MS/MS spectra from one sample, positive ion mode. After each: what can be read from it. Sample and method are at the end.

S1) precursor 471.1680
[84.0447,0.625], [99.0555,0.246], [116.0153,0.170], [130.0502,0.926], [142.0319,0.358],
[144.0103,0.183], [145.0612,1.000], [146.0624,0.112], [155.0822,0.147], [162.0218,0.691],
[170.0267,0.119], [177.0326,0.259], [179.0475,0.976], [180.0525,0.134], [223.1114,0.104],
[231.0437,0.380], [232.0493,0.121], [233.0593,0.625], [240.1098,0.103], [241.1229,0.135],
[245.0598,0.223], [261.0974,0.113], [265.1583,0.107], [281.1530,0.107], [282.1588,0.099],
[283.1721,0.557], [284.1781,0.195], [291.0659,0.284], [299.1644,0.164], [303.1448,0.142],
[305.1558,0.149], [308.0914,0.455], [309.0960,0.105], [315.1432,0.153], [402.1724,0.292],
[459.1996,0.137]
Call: Small ions: 155.0822 C7H11N2O2+, 145.0612 C5H9N2O3+, 130.0502 C5H8NO3+, 99.0555 C4H7N2O+, 84.0447 C4H6NO+. Often a marker: 84.0447 (glutamate or glutamine fragment); isomers are possible. tR 255 s.

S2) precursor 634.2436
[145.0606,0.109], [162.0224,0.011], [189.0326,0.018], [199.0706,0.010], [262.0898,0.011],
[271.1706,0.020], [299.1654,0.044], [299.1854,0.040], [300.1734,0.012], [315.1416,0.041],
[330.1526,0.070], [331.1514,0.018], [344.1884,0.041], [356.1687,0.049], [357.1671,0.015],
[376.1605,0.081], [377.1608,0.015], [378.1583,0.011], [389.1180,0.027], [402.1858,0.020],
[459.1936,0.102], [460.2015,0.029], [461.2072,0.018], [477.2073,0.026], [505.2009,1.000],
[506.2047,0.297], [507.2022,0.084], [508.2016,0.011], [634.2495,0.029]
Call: Losses from the precursor: C5H7NO3 to 505.2009. Small ions: 145.0606 C5H9N2O3+. tR 255 s.

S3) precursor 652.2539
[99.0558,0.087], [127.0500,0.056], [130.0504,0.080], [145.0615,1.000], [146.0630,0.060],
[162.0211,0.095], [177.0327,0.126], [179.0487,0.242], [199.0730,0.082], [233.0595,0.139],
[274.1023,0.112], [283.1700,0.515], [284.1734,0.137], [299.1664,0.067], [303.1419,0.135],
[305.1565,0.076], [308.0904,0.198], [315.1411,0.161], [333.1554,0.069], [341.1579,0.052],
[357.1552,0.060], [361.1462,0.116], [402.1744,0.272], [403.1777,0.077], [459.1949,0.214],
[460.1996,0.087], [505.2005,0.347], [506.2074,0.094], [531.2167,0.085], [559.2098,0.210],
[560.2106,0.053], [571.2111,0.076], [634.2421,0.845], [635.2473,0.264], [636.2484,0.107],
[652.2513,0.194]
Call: C30H42N3O11S+; most likely C30H41N3O11S as [M+H]+. No structure assigned. Class: Carboxylic acids and derivatives. tR 270 s.
Annotated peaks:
  m/z 99.0558 C4H7N2O+
  m/z 127.0500 C5H7N2O2+
  m/z 130.0504 C5H8NO3+
  m/z 145.0615 C5H9N2O3+
  m/z 303.1419 C18H23O2S+
  m/z 305.1565 C18H25O2S+
  m/z 308.0904 C10H18N3O6S+
  m/z 333.1554 C15H25O8+
  m/z 341.1579 C21H25O2S+
  m/z 357.1552 C17H25O8+
  m/z 402.1744 C22H28NO4S+
  m/z 459.1949 C24H31N2O5S+
  m/z 505.2005 C25H33N2O7S+
  m/z 506.2074 C22H36NO10S+
  m/z 531.2167 C27H35N2O7S+
  m/z 559.2098 C28H35N2O8S+
  m/z 571.2111 C29H35N2O8S+
  m/z 634.2421 C30H40N3O10S+
  m/z 652.2513 precursor

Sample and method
Source given for the study: food metagenome
Instrument: maXis
Material: food and beverage
Method: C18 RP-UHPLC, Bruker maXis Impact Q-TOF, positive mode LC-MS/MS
Extract: ethanol
Data set: Global Foodomics dataset 3500
